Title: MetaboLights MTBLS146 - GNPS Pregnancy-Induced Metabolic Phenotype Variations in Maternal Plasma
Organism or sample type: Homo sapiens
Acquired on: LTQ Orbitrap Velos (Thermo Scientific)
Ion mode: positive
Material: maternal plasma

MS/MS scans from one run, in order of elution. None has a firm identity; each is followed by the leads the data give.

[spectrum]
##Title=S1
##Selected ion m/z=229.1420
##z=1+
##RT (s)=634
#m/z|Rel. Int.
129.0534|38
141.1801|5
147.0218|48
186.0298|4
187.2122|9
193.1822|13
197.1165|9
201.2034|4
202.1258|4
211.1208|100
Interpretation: Tentative composition C12H21O4+. A better scan would help confirm this. Some main peaks are unassigned, so the spectrum may be mixed.

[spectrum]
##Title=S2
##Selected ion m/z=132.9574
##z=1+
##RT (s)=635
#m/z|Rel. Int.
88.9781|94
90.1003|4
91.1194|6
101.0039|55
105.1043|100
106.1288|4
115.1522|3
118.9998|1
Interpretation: Reads as inorganic or metal-containing ion. A better scan would help confirm this. Confidence 0.75.

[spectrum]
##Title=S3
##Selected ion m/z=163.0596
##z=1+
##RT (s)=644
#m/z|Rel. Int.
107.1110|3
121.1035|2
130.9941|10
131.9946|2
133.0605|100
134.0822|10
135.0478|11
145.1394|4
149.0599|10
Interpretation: Tentative composition C6H11O5+. A better scan would help confirm this. Some main peaks are unassigned, so the spectrum may be mixed.

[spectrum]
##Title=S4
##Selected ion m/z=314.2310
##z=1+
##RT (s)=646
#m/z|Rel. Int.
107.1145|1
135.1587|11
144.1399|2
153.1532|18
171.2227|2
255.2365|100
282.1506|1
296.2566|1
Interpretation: Tentative composition C17H32NO4+. A better scan would help confirm this. Some main peaks are unassigned, so the spectrum may be mixed.

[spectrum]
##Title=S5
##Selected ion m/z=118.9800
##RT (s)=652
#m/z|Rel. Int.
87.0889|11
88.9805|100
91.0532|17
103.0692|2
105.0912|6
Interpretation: Reads as inorganic or metal-containing ion. A better scan would help confirm this. Confidence 0.78.

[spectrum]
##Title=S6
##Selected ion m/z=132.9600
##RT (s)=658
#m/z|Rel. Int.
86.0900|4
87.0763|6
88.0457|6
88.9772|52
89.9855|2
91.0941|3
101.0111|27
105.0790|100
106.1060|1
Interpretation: Reads as inorganic or metal-containing ion. A better scan would help confirm this. Confidence 0.78.

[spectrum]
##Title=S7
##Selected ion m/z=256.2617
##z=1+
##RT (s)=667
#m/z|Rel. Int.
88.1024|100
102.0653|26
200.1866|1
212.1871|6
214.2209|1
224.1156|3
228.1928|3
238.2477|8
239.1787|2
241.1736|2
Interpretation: Tentative composition C16H34NO+. A better scan would help confirm this.

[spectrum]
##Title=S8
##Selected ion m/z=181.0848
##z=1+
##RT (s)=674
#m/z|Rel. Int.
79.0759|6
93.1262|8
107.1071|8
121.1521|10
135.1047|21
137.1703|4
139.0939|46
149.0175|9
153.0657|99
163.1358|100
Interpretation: Tentative composition C10H13O3+. A better scan would help confirm this. Some main peaks are unassigned, so the spectrum may be mixed.

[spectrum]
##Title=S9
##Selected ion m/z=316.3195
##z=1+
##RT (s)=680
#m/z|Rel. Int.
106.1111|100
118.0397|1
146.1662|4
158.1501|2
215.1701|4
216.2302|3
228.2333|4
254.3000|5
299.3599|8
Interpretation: Tentative composition C19H42NO2+. A better scan would help confirm this. Some main peaks are unassigned, so the spectrum may be mixed.

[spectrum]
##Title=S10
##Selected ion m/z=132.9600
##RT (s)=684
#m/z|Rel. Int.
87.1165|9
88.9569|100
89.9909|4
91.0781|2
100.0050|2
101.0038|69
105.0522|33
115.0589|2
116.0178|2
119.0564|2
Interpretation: Reads as inorganic or metal-containing ion. A better scan would help confirm this. Confidence 0.78.

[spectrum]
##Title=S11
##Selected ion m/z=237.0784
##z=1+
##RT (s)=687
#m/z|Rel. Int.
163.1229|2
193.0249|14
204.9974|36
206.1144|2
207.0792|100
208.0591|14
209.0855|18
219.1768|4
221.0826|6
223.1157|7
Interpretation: Reads as siloxane background ion. A better scan would help confirm this. Confidence 0.93.

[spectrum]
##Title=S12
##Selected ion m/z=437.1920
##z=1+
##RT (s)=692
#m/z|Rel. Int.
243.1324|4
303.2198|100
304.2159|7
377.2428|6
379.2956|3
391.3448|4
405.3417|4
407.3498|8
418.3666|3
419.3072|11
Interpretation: Tentative composition C24H30NaO6+. This ion alone may not settle the call. Some main peaks are unassigned, so the spectrum may be mixed.

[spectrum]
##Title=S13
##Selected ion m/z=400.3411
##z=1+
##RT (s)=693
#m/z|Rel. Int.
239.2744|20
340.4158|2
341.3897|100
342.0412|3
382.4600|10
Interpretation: Tentative composition C23H46NO4+. A better scan would help confirm this. Some main peaks are unassigned, so the spectrum may be mixed.

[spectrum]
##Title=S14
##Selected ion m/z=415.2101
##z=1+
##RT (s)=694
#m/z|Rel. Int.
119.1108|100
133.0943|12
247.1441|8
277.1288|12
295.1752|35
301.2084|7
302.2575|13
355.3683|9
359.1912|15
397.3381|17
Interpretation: Tentative composition C24H31O6+. A better scan would help confirm this. Some main peaks are unassigned, so the spectrum may be mixed.

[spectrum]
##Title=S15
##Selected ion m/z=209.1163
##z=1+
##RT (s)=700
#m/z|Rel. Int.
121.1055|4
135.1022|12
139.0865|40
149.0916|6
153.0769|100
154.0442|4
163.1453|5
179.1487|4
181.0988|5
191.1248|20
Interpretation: Ion formula C12H17O3+; adduct and structure open. A better scan would help confirm this. Some main peaks are unassigned, so the spectrum may be mixed.

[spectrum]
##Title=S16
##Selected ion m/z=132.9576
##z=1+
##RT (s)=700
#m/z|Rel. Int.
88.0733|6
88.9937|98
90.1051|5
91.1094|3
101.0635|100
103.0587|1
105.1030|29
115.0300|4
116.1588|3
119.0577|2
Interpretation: Reads as inorganic or metal-containing ion. A better scan would help confirm this. Confidence 0.61.

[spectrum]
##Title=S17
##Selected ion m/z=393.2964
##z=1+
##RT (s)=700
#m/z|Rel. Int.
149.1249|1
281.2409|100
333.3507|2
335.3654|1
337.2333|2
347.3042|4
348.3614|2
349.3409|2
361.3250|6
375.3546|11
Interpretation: Tentative composition C22H42NaO4+. This ion alone may not settle the call. Some main peaks are unassigned, so the spectrum may be mixed.

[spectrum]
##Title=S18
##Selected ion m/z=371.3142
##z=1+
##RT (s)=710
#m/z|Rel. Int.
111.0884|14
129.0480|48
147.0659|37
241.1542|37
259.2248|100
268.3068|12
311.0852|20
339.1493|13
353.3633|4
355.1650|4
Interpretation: Tentative composition C22H43O4+. A better scan would help confirm this. Some main peaks are unassigned, so the spectrum may be mixed.

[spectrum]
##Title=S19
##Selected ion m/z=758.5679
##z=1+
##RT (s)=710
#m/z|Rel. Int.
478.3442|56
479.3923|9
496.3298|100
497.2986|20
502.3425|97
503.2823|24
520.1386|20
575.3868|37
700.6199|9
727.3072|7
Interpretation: Tentative composition C42H81NO8P+.

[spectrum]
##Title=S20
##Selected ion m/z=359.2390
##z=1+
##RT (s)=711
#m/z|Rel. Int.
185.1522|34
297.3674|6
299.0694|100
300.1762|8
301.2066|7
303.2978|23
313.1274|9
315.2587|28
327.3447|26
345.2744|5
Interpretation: Reads as siloxane background ion. A better scan would help confirm this. Confidence 0.93.

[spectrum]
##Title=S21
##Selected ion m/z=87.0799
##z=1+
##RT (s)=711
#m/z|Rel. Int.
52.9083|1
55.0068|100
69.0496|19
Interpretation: Tentative composition C5H11O+. A better scan would help confirm this. Some main peaks are unassigned, so the spectrum may be mixed.

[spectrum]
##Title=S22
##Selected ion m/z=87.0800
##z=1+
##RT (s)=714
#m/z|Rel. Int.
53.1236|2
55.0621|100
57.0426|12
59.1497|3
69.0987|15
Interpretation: Tentative composition C5H11O+. A better scan would help confirm this. Some main peaks are unassigned, so the spectrum may be mixed.

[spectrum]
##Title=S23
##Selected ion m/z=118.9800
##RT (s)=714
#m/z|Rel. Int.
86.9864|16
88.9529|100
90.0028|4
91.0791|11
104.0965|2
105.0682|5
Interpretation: Reads as inorganic or metal-containing ion. A better scan would help confirm this. Confidence 0.78.

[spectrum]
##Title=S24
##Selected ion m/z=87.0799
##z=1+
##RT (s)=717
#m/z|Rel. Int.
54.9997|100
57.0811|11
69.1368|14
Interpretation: Ion formula C5H11O+; adduct and structure open. A better scan would help confirm this. Some main peaks are unassigned, so the spectrum may be mixed.

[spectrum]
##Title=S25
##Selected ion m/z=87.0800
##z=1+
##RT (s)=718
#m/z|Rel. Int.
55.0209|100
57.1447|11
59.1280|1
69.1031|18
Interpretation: Tentative composition C5H11O+. A better scan would help confirm this. Some main peaks are unassigned, so the spectrum may be mixed.

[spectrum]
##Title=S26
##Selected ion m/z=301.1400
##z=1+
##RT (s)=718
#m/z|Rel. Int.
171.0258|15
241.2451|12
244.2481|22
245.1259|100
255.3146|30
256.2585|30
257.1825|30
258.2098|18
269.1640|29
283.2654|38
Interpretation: Ion formula C16H22NaO4+; adduct and structure open. This ion alone may not settle the call. Some main peaks are unassigned, so the spectrum may be mixed.

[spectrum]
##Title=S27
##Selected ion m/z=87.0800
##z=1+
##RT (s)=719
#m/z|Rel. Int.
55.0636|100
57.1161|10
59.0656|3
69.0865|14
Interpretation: Ion formula C5H11O+; adduct and structure open. A better scan would help confirm this. Some main peaks are unassigned, so the spectrum may be mixed.

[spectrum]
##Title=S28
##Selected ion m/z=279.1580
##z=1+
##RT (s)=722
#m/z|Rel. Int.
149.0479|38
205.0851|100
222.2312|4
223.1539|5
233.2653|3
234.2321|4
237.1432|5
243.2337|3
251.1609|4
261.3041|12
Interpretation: C16H23O4+; most likely C16H22O4 as [M+H]+. No structure assigned. A better scan would help confirm this. Confidence 0.74.
Chance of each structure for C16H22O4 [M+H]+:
Dibutyl phthalate, CCCCOC(=O)c1ccccc1C(=O)OCCCC (0.19)
something else (0.81)
Peak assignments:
205.0851 C12H13O3+ loss of C4H10O

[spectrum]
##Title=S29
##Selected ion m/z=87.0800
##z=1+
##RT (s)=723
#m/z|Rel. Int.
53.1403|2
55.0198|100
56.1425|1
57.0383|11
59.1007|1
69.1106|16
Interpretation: Tentative composition C5H11O+. A better scan would help confirm this. Some main peaks are unassigned, so the spectrum may be mixed.

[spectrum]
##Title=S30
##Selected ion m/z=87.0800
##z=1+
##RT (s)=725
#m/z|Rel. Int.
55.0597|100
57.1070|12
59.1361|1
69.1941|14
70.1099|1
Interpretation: Ion formula C5H11O+; adduct and structure open. A better scan would help confirm this. Some main peaks are unassigned, so the spectrum may be mixed.
